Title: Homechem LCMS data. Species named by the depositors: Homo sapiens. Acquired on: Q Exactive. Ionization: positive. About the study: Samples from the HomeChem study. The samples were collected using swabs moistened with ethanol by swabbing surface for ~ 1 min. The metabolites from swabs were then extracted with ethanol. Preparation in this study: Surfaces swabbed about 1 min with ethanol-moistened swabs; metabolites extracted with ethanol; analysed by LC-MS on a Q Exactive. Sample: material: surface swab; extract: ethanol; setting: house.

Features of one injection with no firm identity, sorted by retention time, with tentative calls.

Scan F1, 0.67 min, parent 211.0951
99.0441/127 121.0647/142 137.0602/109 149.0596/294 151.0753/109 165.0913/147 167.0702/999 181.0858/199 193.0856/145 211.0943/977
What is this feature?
Precursor loses H2O to 193.0856. Small ions: 165.0913 C10H13O2+, 137.0602 C8H9O2+, 121.0647 C8H9O+, 99.0441 C5H7O2+.

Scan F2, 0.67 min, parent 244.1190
94.0652/189 [C6H8N+] 96.0443/198 [C5H6NO+] 116.0706/297 [C5H10NO2+] 124.0757/171 [C7H10NO+] 140.0704/292 [C7H10NO2+] 152.0820/212 168.0653/552 [C8H10NO3+ loss of C3H8O2] 198.0729/205 226.1073/181 [C11H16NO4+ loss of H2O] 244.1183/999 [C11H18NO5+ precursor]
Which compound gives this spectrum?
Best ion formula, uncertain: C11H18NO5+. A better scan would help confirm this. Confidence 0.78.

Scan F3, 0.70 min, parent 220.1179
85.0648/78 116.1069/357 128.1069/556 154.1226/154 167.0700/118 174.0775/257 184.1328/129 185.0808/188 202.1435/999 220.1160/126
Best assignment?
The ion is C9H18NO5+. A better scan would help confirm this.
